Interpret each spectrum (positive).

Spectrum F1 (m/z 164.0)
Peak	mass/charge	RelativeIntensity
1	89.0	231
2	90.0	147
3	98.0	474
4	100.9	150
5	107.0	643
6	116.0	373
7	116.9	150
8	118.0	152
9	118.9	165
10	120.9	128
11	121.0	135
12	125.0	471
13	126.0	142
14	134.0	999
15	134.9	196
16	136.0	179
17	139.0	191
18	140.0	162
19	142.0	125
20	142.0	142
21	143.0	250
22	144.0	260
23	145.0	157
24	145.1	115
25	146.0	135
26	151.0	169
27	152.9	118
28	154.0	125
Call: Likely inorganic or metal-containing ion. It comes off at 1.6 min.

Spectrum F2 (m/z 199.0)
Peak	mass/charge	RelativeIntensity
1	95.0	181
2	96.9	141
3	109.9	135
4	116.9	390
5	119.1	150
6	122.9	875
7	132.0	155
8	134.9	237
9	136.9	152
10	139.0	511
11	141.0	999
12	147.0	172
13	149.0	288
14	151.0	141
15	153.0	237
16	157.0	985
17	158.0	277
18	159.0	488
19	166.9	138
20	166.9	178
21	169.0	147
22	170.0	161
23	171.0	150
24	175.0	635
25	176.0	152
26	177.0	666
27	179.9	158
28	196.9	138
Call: Likely inorganic or metal-containing ion. It comes off at 1.7 min.

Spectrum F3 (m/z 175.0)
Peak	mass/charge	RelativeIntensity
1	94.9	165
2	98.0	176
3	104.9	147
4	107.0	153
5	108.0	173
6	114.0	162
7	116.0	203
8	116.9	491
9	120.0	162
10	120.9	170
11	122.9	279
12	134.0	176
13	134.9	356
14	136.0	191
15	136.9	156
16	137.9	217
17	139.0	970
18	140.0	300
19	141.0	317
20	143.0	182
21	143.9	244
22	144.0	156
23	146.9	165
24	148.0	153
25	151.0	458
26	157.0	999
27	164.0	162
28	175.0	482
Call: Likely inorganic or metal-containing ion. It comes off at 1.8 min.

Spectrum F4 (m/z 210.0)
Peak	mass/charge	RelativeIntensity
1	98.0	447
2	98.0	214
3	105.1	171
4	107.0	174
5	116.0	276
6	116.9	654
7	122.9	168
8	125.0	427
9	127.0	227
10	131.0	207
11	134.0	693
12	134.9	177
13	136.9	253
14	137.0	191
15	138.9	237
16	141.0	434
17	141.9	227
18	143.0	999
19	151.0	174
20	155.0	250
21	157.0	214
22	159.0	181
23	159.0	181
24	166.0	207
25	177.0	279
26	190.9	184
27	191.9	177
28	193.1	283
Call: Likely inorganic or metal-containing ion. It comes off at 2.0 min.

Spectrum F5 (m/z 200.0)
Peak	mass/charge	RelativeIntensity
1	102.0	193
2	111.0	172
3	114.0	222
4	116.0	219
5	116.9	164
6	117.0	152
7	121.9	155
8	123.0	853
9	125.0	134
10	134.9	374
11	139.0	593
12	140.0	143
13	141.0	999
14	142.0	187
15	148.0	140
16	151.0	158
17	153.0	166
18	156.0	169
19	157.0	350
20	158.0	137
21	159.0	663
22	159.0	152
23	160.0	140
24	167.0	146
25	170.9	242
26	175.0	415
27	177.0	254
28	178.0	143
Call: Likely inorganic or metal-containing ion. It comes off at 2.3 min.

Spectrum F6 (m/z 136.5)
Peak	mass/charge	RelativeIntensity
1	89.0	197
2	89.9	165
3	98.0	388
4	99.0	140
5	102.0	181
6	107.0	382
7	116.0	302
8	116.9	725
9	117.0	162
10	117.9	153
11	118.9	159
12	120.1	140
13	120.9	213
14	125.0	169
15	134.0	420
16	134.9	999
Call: Likely inorganic or metal-containing ion. It comes off at 2.4 min.

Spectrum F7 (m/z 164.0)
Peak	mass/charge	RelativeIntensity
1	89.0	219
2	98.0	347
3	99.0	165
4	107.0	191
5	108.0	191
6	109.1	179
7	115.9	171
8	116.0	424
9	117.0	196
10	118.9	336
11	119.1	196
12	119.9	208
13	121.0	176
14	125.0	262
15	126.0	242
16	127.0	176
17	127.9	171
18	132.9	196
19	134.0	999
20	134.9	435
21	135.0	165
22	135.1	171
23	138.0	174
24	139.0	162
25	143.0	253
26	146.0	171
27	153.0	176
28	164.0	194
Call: Likely inorganic or metal-containing ion. It comes off at 2.8 min.

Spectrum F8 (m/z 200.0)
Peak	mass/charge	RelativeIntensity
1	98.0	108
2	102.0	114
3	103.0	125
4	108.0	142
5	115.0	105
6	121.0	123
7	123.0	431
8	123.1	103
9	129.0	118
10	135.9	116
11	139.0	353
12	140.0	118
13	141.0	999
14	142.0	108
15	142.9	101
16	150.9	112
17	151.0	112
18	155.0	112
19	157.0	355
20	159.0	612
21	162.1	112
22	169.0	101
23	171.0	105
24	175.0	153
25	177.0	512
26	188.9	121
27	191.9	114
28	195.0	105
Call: Likely inorganic or metal-containing ion. It comes off at 3.3 min.

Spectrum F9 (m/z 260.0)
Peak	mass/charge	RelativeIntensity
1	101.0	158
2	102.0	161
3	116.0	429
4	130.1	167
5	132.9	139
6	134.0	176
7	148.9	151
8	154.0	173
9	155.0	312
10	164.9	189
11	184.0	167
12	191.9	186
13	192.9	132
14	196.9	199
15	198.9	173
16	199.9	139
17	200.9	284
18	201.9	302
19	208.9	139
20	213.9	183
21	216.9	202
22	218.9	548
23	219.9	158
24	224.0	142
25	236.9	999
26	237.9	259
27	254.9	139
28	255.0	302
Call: Likely inorganic or metal-containing ion. It comes off at 3.4 min.

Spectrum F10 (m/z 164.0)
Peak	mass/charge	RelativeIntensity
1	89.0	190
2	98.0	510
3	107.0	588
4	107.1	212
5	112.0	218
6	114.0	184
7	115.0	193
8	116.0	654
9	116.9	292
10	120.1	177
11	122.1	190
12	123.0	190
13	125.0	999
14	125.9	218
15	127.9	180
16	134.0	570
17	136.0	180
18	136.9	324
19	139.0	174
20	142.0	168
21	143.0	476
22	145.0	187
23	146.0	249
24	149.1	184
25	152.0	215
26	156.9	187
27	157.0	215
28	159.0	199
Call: Likely inorganic or metal-containing ion. It comes off at 3.4 min.

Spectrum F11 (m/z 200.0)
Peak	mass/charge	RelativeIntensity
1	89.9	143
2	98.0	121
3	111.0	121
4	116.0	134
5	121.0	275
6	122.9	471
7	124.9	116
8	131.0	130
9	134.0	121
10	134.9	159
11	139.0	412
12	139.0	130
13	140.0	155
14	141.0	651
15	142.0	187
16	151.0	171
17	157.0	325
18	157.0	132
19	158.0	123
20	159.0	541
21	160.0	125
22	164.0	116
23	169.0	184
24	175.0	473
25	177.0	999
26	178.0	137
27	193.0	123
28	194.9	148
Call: Likely inorganic or metal-containing ion. It comes off at 3.9 min.

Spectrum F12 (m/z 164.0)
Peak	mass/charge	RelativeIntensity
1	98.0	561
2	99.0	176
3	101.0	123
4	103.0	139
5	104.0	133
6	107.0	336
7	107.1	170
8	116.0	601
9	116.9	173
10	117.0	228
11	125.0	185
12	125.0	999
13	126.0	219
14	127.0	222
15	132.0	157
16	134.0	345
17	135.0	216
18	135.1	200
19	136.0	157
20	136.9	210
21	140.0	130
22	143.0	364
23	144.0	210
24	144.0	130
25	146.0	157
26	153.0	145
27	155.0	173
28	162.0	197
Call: Likely inorganic or metal-containing ion. It comes off at 4.6 min.

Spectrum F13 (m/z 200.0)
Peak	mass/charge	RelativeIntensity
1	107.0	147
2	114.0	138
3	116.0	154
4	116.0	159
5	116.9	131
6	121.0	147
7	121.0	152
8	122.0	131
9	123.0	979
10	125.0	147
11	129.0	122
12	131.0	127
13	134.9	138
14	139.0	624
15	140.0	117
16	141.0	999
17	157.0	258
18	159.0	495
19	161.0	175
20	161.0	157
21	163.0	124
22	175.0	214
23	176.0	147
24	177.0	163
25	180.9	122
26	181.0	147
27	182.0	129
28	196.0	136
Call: Likely inorganic or metal-containing ion. It comes off at 5.0 min.

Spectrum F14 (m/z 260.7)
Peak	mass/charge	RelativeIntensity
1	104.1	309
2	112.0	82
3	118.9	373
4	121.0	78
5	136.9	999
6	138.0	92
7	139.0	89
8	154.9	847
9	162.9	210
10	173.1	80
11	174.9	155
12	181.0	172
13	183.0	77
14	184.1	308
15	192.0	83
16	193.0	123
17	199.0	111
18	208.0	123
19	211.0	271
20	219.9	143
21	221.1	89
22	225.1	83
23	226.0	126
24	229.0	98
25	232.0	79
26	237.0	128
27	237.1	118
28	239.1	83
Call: Likely inorganic or metal-containing ion. A better scan would help confirm this. It comes off at 6.3 min.

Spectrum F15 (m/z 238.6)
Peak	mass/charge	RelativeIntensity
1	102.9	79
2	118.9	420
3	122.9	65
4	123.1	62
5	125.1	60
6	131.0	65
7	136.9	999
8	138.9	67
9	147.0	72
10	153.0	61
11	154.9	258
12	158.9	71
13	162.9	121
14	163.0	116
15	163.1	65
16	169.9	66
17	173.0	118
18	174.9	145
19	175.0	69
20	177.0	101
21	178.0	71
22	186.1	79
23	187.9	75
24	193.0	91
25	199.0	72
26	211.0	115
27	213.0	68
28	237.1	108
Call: Likely inorganic or metal-containing ion. It comes off at 6.4 min.

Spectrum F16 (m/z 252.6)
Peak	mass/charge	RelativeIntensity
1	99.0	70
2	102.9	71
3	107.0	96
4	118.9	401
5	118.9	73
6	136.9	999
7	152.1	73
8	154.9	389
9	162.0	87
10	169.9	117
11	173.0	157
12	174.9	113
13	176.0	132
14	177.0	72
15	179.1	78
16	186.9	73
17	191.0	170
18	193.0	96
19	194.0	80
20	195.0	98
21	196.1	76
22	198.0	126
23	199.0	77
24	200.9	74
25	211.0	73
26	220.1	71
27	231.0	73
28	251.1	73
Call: Likely inorganic or metal-containing ion. It comes off at 6.9 min.

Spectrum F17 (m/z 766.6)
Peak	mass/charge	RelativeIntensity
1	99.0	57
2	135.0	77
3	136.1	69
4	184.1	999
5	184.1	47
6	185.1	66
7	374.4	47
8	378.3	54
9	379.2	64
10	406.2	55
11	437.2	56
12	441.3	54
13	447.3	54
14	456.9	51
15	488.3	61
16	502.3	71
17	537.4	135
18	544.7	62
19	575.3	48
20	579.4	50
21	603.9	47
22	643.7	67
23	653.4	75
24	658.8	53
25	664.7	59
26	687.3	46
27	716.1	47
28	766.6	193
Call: Tentative composition C43H81N3O6P+. A better scan would help confirm this. It comes off at 7.6 min.

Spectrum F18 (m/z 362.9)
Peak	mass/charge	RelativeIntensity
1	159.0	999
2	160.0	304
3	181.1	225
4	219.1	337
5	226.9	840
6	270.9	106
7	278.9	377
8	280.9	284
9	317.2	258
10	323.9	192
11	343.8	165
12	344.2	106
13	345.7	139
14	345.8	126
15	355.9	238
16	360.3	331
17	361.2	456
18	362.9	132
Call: Likely inorganic or metal-containing ion. It comes off at 9.3 min.

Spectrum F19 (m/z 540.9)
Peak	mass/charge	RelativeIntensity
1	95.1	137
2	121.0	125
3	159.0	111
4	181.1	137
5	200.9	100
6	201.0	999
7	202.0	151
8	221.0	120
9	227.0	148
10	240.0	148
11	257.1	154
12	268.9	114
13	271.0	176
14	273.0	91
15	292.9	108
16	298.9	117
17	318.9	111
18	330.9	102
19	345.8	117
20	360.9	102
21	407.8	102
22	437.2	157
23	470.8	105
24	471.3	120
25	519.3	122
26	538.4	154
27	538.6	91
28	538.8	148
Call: Likely inorganic or metal-containing ion. It comes off at 9.6 min.

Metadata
Source: Porites compressa
Instrument: maXis
This injection: method: maXis; material: coral; health: bleached
Data set: Coral Workshop Data Hawaii Institute of Marine Biology
MassIVE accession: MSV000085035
